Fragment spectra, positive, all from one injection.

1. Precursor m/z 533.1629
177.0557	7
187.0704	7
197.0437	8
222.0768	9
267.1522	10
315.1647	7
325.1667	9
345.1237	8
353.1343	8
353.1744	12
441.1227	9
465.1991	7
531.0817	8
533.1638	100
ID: The ion is C24H30NaO12+. Another ion of the same compound would help confirm this. Observed at 170 s.

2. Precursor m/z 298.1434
81.0722	7
105.0337	100	C7H5O+
106.0347	7
153.0426	11	C7H7NO3+•
157.1068	7
166.1602	7
171.0118	15
213.1455	7
224.1052	61
225.1048	8
228.1059	6
232.1229	6
243.0003	10
252.1028	27
ID: Tentatively Ethyl 2-benzamido-3-phenylpropanoate, CCOC(=O)C(Cc1ccccc1)NC(=O)c1ccccc1 (C18H19NO3, [M+H]+). Estimated probability 0.64. Observed at 283 s.
Chance of each structure for C18H19NO3 [M+H]+: Ethyl 2-benzamido-3-phenylpropanoate, CCOC(=O)C(Cc1ccccc1)NC(=O)c1ccccc1: 0.64; other: 0.36

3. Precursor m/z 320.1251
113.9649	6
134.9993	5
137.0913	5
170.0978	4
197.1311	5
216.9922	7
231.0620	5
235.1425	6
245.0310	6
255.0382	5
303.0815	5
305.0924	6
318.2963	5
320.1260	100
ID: The ion is C18H19NNaO3+. Another ion of the same compound would help confirm this. Observed at 285 s.

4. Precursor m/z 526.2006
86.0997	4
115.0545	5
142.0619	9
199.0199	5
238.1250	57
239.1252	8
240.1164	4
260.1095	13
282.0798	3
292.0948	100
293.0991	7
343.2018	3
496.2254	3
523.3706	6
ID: Ranked ion formulas (unconfirmed): C27H32N3O6S+ 0.15. Observed at 340 s.
